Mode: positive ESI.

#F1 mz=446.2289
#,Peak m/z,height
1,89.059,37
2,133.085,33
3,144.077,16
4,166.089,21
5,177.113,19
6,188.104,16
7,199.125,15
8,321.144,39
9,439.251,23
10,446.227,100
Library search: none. Formula: undetermined. By mass alone: 89.059 C4H9O2+. It comes off at 3.4 min.

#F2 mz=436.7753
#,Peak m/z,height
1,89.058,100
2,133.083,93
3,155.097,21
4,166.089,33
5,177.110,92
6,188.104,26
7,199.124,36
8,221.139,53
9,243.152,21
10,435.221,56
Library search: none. Formula: undetermined. By mass alone: 89.058 C4H9O2+. It comes off at 3.4 min.

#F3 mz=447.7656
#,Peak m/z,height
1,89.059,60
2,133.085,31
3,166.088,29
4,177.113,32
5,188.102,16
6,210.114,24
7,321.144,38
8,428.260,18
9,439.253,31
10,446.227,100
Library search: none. Formula: undetermined. By mass alone: 89.059 C4H9O2+. It comes off at 3.5 min.

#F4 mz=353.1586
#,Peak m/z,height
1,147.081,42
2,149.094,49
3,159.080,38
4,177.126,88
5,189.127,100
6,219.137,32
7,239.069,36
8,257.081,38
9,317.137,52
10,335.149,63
Best ion formula, uncertain: C18H25O7+. Confidence 0.53. It comes off at 3.5 min.
Assigned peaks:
335.149: C18H23O6+ (loss of H2O)
317.137: C18H21O5+ (loss of 2 H2O)
257.081: C15H13O4+ (loss of C3H12O3)
239.069: C15H11O3+
219.137: C14H19O2+
189.127: C13H17O+
177.126: C12H17O+
159.080: C11H11O+
149.094: C10H13O+

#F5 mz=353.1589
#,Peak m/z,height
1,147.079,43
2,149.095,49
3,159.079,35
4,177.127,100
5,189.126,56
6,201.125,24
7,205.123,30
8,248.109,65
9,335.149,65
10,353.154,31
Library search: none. Formula: undetermined. Neutral losses: H2O to 335.149, C6H8O6 to 177.127. It comes off at 3.5 min.

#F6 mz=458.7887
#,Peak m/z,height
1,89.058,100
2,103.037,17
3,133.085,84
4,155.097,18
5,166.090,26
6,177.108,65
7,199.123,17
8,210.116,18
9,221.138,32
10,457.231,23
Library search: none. Formula: undetermined. By mass alone: 103.037 C4H7O3+, 89.058 C4H9O2+. It comes off at 3.5 min.

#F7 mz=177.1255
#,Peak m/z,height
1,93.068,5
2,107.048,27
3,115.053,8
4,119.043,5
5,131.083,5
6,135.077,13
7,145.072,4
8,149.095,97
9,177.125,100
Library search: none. Candidate ion formulas, none certain: C12H17O+ 0.50. Under C12H17O+: peaks explained: 149.095 C10H13O+, 131.083 C10H11+, 115.053 C9H7+, 107.048 C7H7O+, 93.068 C7H9+. Neutral losses: C2H4 to 149.095, C3H6 to 135.077. It comes off at 3.5 min.

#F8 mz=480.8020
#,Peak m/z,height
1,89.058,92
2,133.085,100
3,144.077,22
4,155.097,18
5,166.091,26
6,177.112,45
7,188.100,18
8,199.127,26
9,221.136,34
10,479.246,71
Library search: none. Formula: undetermined. By mass alone: 89.058 C4H9O2+. It comes off at 3.5 min.

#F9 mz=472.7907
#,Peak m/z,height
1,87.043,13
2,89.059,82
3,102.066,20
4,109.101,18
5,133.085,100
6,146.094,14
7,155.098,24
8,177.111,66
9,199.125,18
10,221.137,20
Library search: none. Formula: undetermined. By mass alone: 109.101 C8H13+, 89.059 C4H9O2+, 87.043 C4H7O2+. It comes off at 3.5 min.

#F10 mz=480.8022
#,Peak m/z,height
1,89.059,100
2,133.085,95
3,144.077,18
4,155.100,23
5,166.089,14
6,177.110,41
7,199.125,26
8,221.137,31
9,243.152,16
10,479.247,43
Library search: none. Formula: undetermined. By mass alone: 89.059 C4H9O2+. It comes off at 3.5 min.

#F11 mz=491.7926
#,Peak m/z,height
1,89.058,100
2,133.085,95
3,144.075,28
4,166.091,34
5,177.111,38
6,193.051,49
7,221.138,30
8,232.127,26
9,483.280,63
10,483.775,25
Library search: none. Formula: undetermined. By mass alone: 89.058 C4H9O2+. It comes off at 3.5 min.

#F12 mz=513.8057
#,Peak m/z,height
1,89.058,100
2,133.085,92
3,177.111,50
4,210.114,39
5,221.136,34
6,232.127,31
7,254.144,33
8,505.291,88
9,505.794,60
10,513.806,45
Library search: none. Formula: undetermined. By mass alone: 89.058 C4H9O2+. It comes off at 3.6 min.

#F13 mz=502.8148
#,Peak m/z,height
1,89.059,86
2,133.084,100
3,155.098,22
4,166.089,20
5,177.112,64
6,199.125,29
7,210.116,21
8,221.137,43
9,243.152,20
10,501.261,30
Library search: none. Formula: undetermined. By mass alone: 89.059 C4H9O2+. It comes off at 3.6 min.

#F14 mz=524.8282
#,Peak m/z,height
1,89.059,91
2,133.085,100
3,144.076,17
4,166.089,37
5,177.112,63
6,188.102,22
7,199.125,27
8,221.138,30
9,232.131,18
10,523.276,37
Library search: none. Formula: undetermined. By mass alone: 89.059 C4H9O2+. It comes off at 3.6 min.

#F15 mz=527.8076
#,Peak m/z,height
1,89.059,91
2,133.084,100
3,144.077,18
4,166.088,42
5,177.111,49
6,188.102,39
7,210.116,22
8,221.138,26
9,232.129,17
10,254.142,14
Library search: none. Formula: undetermined. By mass alone: 89.059 C4H9O2+. It comes off at 3.6 min.

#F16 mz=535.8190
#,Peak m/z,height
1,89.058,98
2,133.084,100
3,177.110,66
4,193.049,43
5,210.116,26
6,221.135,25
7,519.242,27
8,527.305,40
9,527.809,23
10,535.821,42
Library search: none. Formula: undetermined. By mass alone: 89.058 C4H9O2+. It comes off at 3.6 min.

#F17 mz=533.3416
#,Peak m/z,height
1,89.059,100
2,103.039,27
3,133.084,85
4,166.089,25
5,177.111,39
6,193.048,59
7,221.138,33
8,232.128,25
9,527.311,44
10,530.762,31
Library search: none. Formula: undetermined. By mass alone: 89.059 C4H9O2+. It comes off at 3.6 min.

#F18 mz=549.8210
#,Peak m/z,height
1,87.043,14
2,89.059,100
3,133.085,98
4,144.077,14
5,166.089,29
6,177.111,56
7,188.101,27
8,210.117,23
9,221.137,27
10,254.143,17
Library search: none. Formula: undetermined. By mass alone: 89.059 C4H9O2+, 87.043 C4H7O2+. It comes off at 3.6 min.

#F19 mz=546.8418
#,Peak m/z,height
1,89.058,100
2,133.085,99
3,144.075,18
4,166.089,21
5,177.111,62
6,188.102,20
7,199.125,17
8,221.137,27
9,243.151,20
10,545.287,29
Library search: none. Formula: undetermined. By mass alone: 89.058 C4H9O2+. It comes off at 3.7 min.

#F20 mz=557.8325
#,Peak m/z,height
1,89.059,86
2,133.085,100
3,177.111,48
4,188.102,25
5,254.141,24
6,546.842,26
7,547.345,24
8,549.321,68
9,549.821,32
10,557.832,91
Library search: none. Formula: undetermined. By mass alone: 89.059 C4H9O2+. It comes off at 3.7 min.

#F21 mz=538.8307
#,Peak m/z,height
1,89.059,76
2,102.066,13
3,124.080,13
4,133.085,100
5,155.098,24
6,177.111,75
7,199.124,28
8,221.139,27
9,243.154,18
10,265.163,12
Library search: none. Formula: undetermined. By mass alone: 89.059 C4H9O2+. It comes off at 3.7 min.

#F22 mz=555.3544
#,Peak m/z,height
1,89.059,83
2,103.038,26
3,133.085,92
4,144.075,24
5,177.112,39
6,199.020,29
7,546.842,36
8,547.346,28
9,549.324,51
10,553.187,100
Best ion formula, uncertain: C30H51O9+. This scan alone may not settle the call. Confidence 0.76. It comes off at 3.7 min.
Assigned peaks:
199.020: C8H7O6+
177.112: C8H17O4+
133.085: C6H13O3+
103.038: C4H7O3+
89.059: C4H9O2+

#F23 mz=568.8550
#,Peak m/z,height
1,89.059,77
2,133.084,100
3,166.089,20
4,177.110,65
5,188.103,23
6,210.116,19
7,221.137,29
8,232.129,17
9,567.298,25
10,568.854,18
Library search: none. Formula: undetermined. By mass alone: 89.059 C4H9O2+. It comes off at 3.7 min.

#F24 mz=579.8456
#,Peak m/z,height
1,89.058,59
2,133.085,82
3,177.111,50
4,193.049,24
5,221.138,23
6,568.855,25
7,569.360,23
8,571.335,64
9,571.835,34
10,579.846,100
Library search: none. Formula: undetermined. By mass alone: 89.058 C4H9O2+. It comes off at 3.7 min.

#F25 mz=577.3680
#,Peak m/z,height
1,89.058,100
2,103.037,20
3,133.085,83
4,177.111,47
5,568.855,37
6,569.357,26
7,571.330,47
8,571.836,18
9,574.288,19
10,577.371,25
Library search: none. Formula: undetermined. By mass alone: 103.037 C4H7O3+, 89.058 C4H9O2+. It comes off at 3.7 min.

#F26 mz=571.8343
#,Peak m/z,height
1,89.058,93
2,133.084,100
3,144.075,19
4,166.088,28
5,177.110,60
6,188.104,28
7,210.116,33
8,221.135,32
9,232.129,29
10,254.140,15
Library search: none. Formula: undetermined. By mass alone: 89.058 C4H9O2+. It comes off at 3.7 min.

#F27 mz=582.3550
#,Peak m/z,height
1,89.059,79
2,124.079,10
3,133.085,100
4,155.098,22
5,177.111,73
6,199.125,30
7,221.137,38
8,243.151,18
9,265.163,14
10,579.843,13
Best ion formula, uncertain: C38H48NO4+. This ion alone may not settle the call. Confidence 0.73. It comes off at 3.7 min.

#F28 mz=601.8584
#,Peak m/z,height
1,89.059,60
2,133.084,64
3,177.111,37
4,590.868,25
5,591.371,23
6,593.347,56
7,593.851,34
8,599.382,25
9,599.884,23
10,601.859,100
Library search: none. Formula: undetermined. By mass alone: 89.059 C4H9O2+. It comes off at 3.7 min.

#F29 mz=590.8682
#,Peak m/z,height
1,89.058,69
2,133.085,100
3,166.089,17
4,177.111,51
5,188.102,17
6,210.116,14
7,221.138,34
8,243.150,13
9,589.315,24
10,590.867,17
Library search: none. Formula: undetermined. By mass alone: 89.058 C4H9O2+. It comes off at 3.7 min.

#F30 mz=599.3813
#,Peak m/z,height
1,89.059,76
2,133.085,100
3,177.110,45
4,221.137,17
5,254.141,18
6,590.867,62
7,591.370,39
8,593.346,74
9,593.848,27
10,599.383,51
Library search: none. Formula: undetermined. By mass alone: 89.059 C4H9O2+. It comes off at 3.7 min.

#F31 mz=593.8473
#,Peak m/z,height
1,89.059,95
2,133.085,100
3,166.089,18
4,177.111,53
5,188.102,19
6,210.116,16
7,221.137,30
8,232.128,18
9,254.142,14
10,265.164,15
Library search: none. Formula: undetermined. By mass alone: 89.059 C4H9O2+. It comes off at 3.7 min.

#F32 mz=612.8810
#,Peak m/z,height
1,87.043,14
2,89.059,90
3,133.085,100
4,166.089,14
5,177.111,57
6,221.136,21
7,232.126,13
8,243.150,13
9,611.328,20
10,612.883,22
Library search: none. Formula: undetermined. By mass alone: 89.059 C4H9O2+, 87.043 C4H7O2+. It comes off at 3.7 min.

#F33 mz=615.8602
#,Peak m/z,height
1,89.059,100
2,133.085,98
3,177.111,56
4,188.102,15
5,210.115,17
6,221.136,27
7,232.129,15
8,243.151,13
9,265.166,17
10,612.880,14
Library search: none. Formula: undetermined. By mass alone: 89.059 C4H9O2+. It comes off at 3.7 min.

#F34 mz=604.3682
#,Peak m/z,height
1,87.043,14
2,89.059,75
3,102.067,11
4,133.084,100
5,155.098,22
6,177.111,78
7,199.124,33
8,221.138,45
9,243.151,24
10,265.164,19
Best ion formula, uncertain: C30H54NO11+. This scan alone may not settle the call. Confidence 0.81. It comes off at 3.8 min.
Assigned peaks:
265.164: C12H25O6+
221.138: C10H21O5+
177.111: C8H17O4+
133.084: C6H13O3+
89.059: C4H9O2+
87.043: C4H7O2+

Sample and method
Organism: Homo sapiens
MS platform: maXis
Study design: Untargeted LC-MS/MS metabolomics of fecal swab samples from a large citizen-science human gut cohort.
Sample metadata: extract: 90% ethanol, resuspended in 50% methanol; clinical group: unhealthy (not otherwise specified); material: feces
Project: AmericanGut3K dataset
Keywords: Fecal
Repository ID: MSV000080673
